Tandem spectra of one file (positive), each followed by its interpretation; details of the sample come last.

{"Spectrum": "S1", "PrecursorCharge": "1+", "Pepmass": 630.4746, "mass_to_charge": [57.069, 71.083, 85.101, 89.059, 97.099, 131.066, 133.085, 155.183, 156.180, 177.110, 199.205, 199.217, 221.140, 243.228, 244.231, 247.086, 288.262, 327.197, 371.221, 412.234, 459.275, 481.366, 569.418, 613.462, 614.453, 614.475, 615.455, 630.475], "i": [22, 12, 5, 100, 6, 6, 78, 15, 5, 71, 16, 12, 9, 10, 12, 10, 9, 8, 5, 5, 6, 5, 6, 26, 25, 21, 9, 60], "label": ["C4H9+", "", "C6H13+", "C4H9O2+", "", "", "C6H13O3+", "", "", "C8H17O4+", "C13H27O+", "", "C10H21O5+", "", "", "", "", "", "", "", "C20H43O11+", "", "C29H61O10+ (C2H7NO lost)", "", "", "", "", "precursor"]}
Call: Ion C31H68NO11+, likely [M+NH4]+ of C31H64O11; structure open. Class: Organooxygen compounds. RT 147 s.
Structure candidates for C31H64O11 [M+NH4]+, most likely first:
- CCCCCCCCCCCOCCOCCOCCOCCOCCOCCOCCOCCOCCOCCO, p=0.48
- none of these, p=0.52

{"Spectrum": "S2", "PrecursorCharge": "1+", "Pepmass": 586.4489, "mass_to_charge": [57.069, 71.086, 73.064, 85.100, 89.060, 90.064, 99.117, 113.130, 117.090, 131.066, 133.086, 134.088, 155.181, 177.111, 178.109, 179.131, 199.202, 221.140, 243.233, 244.230, 271.199, 287.257, 309.183, 353.208, 415.251, 569.425, 570.432, 586.457], "i": [12, 8, 15, 11, 100, 9, 15, 7, 6, 5, 98, 14, 12, 46, 8, 6, 8, 16, 23, 5, 5, 11, 8, 9, 14, 63, 19, 36], "label": ["C4H9+", "C5H11+", "C4H9O+", "C6H13+", "C4H9O2+", "", "C7H15+", "", "C6H13O2+", "", "C6H13O3+", "", "C11H23+", "C8H17O4+", "", "", "", "", "C15H31O2+", "", "", "C17H35O3+", "", "", "C18H39O10+", "C29H61O10+ (NH3 lost)", "", "precursor"]}
Call: [M+NH4]+ of C29H60O10; a weak lead is CCCCCCCCCCCOCCOCCOCCOCCOCCOCCOCCOCCOCCO or something close to it. Class: Organooxygen compounds. RT 147 s.
Structure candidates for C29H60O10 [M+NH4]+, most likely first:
- CCCCCCCCCCCOCCOCCOCCOCCOCCOCCOCCOCCOCCO, p=0.66
- none of these, p=0.34

{"Spectrum": "S3", "PrecursorCharge": "1+", "Pepmass": 674.5005, "mass_to_charge": [71.084, 85.103, 87.038, 89.059, 113.127, 117.067, 117.090, 131.067, 133.084, 134.087, 175.095, 177.118, 179.122, 199.204, 209.111, 221.133, 243.231, 265.159, 331.282, 403.232, 485.303, 504.296, 505.449, 535.319, 573.405, 657.476, 658.474, 661.450], "i": [25, 17, 16, 100, 31, 12, 18, 10, 22, 14, 19, 23, 22, 8, 8, 8, 20, 17, 7, 10, 12, 14, 7, 16, 9, 24, 15, 28], "label": ["C5H11+", "", "", "C4H9O2+", "", "", "C6H13O2+", "", "C6H13O3+", "", "C8H15O4+", "", "", "C13H27O+", "", "C17H17+", "C15H31O2+", "C19H21O+", "C19H39O4+", "", "", "C21H46NO12+", "", "", "", "C33H69O12+ (NH3 lost)", "C32H68NO12+ (CH4 lost)", ""]}
Call: Ion formula probably C33H72NO12+. RT 147 s.
Structure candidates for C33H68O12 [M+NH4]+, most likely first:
- CCCCCCCCCCCOCCOCCOCCOCCOCCOCCOCCOCCOCCOCCOCCO, p=0.19
- none of these, p=0.81

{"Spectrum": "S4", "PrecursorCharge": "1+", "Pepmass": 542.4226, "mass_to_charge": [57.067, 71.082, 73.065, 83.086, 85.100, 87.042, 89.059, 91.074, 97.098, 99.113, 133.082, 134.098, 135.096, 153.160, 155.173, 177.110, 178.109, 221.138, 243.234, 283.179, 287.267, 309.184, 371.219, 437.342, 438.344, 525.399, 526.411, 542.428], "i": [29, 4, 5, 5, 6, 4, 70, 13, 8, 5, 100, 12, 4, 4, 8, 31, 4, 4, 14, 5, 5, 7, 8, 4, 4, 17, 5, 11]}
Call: Composition C27H60NO9+; not identified further. This scan alone may not settle the call. Much of the strong signal is not assigned to this ion. RT 148 s.

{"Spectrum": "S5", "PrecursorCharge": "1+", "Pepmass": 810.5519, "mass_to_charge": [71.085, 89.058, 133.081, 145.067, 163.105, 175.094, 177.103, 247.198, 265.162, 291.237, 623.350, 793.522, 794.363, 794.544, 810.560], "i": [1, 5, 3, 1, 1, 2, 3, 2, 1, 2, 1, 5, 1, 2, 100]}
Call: Ion formula probably C41H80NO14+. This scan alone may not settle the call. RT 148 s.

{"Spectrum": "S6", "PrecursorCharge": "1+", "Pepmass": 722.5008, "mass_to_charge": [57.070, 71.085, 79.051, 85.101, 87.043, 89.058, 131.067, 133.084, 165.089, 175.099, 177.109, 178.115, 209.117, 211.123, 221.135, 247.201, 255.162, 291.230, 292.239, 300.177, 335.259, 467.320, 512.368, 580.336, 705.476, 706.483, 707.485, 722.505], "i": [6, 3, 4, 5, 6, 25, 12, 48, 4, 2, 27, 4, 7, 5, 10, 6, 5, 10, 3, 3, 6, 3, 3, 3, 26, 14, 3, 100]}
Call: Composition C37H72NO12+; not identified further. This scan alone may not settle the call. RT 149 s.

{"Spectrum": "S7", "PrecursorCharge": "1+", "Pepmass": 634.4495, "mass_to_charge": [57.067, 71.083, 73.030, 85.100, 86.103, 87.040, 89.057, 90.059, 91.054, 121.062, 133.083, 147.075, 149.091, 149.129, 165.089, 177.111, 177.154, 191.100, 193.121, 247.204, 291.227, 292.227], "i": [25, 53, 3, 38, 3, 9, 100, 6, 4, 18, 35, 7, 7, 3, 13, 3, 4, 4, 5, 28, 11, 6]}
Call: Composition C33H64NO10+; not identified further. This scan alone may not settle the call. Much of the strong signal is not assigned to this ion. RT 151 s.

{"Spectrum": "S8", "PrecursorCharge": "1+", "Pepmass": 678.4749, "mass_to_charge": [71.082, 73.030, 85.099, 89.058, 131.065, 133.082, 134.093, 147.077, 165.090, 176.105, 177.108, 178.121, 207.127, 209.120, 221.133, 221.153, 235.127, 247.204, 255.170, 291.229, 310.191, 353.217, 485.339, 617.413, 661.445, 662.457, 663.450, 678.477], "i": [12, 5, 13, 37, 16, 54, 10, 25, 17, 8, 46, 6, 11, 6, 14, 9, 6, 13, 7, 21, 8, 6, 10, 8, 37, 14, 10, 100], "label": ["", "C3H5O2+", "", "C4H9O2+", "", "", "", "", "C10H13O2+", "C11H14NO+", "", "C11H16NO+", "", "", "C17H17+", "C14H21O2+", "", "C17H27O+", "", "C19H31O2+", "", "C16H33O8+", "", "", "C35H65O11+ (NH3 lost)", "", "", "precursor"]}
Call: Ion formula probably C35H68NO11+. RT 151 s.

{"Spectrum": "S9", "PrecursorCharge": "1+", "Pepmass": 546.3966, "mass_to_charge": [71.083, 87.043, 89.058, 121.062, 133.084, 177.107, 178.109, 221.138, 242.277, 247.206, 253.150, 273.212, 274.224, 291.235, 315.163, 403.232, 404.249, 416.884, 486.363, 529.374, 530.377, 531.370, 531.396, 546.400], "i": [2, 3, 5, 2, 10, 4, 1, 2, 1, 3, 2, 1, 1, 3, 1, 3, 1, 1, 1, 27, 9, 3, 2, 100], "label": ["", "C4H7O2+", "", "", "", "", "", "", "", "C17H27O+", "", "", "", "", "", "C20H35O8+", "", "", "", "C29H53O8+ (NH3 lost)", "", "", "", "precursor"]}
Call: [M+NH4]+ of C29H52O8; a weak lead is CCCCCCCCCc1ccc(OCCOCCOCCOCCOCCOCCOCCO)cc1 or something close to it. RT 152 s.
Structure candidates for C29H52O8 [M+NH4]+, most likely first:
- CCCCCCC(C)(C)c1ccc(OCCOCCOCCOCCOCCOCCOCCO)cc1, p=0.21
- CCCCCCCCCc1ccc(OCCOCCOCCOCCOCCOCCOCCO)cc1, p=0.12
- none of these, p=0.67

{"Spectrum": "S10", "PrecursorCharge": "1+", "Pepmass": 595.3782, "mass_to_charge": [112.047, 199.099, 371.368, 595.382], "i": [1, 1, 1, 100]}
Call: Composition C31H56NaO9+; not identified further. Another ion of the same compound would help confirm this. RT 152 s.

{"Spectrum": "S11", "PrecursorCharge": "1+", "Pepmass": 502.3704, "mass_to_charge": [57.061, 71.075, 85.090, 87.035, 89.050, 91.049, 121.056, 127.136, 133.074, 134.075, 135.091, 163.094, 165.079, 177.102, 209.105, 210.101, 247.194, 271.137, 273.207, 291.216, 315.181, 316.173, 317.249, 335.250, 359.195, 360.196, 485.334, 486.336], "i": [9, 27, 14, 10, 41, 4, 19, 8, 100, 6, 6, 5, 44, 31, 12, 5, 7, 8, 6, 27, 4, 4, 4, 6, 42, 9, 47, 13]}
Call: Ion formula probably C27H52NO7+. This scan alone may not settle the call. RT 153 s.

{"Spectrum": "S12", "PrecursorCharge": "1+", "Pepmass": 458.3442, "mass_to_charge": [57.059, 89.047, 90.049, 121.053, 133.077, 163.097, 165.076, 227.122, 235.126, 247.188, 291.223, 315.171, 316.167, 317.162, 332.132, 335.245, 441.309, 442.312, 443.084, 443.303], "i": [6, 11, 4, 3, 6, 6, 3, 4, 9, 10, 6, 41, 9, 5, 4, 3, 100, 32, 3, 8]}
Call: Ion formula probably C25H48NO6+. Another ion of the same compound would help confirm this. RT 155 s.

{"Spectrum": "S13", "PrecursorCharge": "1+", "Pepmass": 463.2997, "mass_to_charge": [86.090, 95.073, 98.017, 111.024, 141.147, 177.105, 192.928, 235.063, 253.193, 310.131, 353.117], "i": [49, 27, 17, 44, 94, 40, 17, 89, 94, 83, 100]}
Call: Ion formula probably C25H44NaO6+. This scan alone may not settle the call. RT 155 s.

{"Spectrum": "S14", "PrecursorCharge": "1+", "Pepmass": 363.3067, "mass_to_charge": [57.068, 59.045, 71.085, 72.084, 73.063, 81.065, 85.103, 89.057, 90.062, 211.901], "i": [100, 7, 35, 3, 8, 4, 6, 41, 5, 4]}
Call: Ion formula probably C20H43O5+. This scan alone may not settle the call. Much of the strong signal is not assigned to this ion. RT 158 s.

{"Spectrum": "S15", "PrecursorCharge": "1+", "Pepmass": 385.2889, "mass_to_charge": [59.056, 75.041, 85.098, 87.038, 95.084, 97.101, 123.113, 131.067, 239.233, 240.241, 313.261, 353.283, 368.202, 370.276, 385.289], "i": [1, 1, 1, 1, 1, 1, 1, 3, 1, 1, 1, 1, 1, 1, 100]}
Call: Composition C20H42NaO5+; not identified further. Another ion of the same compound would help confirm this. RT 158 s.

{"Spectrum": "S16", "PrecursorCharge": "1+", "Pepmass": 507.2677, "mass_to_charge": [57.035, 57.070, 70.068, 81.032, 81.071, 85.098, 89.060, 95.085, 109.063, 123.114, 124.122, 126.033, 129.090, 167.055, 188.067, 220.109, 225.108, 233.149, 243.157, 254.245, 282.277, 329.816, 351.140, 354.274, 400.181, 472.298, 491.309, 507.263], "i": [25, 100, 16, 19, 21, 32, 20, 10, 11, 24, 16, 13, 14, 10, 12, 14, 11, 36, 29, 22, 12, 14, 17, 11, 10, 14, 10, 42], "label": ["C3H5O+", "C4H9+", "", "", "C6H9+", "", "", "C7H11+", "", "", "", "", "C7H13O2+", "C5H11O6+", "", "", "C10H18NaO4+", "C13H22NaO2+", "", "", "", "", "", "", "", "", "", ""]}
Call: Likely CCCc1ccc(C2OC(C(O)CO)C3OC(c4ccc(CCC)cc4)OC(CCC)C3O2)cc1 (C29H40O6, [M+Na]+). Another ion of the same compound would help confirm this. RT 163 s.

{"Spectrum": "S17", "PrecursorCharge": "1+", "Pepmass": 485.2858, "mass_to_charge": [59.047, 91.054, 112.082, 133.100, 134.103, 147.083, 170.087, 227.187, 283.189, 336.191, 337.197, 469.343, 485.288], "i": [6, 5, 5, 100, 8, 9, 7, 4, 7, 4, 5, 13, 39], "label": ["", "C7H7+ benzyl/tropylium", "", "C10H13+", "", "", "", "", "C16H27O4+", "", "", "", "precursor"]}
Call: Likely CCCc1ccc(C2OC(C(O)CO)C3OC(c4ccc(CCC)cc4)OC(CCC)C3O2)cc1 (C29H40O6, [M+H]+). RT 163 s.
Structure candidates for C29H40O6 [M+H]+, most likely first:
- CCCc1ccc(C2OC(C(O)CO)C3OC(c4ccc(CCC)cc4)OC(CCC)C3O2)cc1, p=0.83
- none of these, p=0.17

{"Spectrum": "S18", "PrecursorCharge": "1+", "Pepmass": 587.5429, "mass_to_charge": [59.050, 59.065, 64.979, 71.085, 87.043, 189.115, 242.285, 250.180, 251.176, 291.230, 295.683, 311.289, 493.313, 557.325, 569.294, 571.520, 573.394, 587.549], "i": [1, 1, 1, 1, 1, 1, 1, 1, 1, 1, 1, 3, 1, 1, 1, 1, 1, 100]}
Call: Composition C36H72N2NaO2+; not identified further. Another ion of the same compound would help confirm this. RT 165 s.

{"Spectrum": "S19", "PrecursorCharge": "1+", "Pepmass": 313.2702, "mass_to_charge": [57.069, 58.071, 67.055, 71.085, 74.058, 81.068, 82.073, 83.085, 85.103, 89.062, 95.090, 97.101, 121.064, 165.136, 165.161, 172.085, 173.147, 183.110, 228.143, 239.236, 257.253, 269.267, 272.151, 278.139, 289.164, 296.315, 301.078, 313.269], "i": [100, 15, 24, 27, 9, 13, 11, 29, 13, 13, 11, 6, 7, 4, 28, 12, 5, 14, 5, 4, 15, 7, 5, 11, 11, 4, 15, 17], "label": ["C4H9+", "", "C5H7+", "C5H11+", "", "C6H9+", "", "C6H11+", "", "", "", "C7H13+", "C8H9O+", "", "", "", "", "", "", "", "", "", "", "", "", "", "", ""]}
Call: Ion formula probably C19H37O3+. RT 167 s.

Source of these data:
Organism or sample type: Antarctic bacteria
Mass spectrometer: Agilent QTOF
Preparation in this study: In situ ethyl acetate extraction of 7-day cultures at 15 °C, dried, resuspended in methanol; 1 µL on Zorbax C8 RRHD column, water/acetonitrile gradient, Agilent QTOF MS/MS at 20 eV.
Treatment: sodium nitroprusside (SNP)
Medium: SCA
Project: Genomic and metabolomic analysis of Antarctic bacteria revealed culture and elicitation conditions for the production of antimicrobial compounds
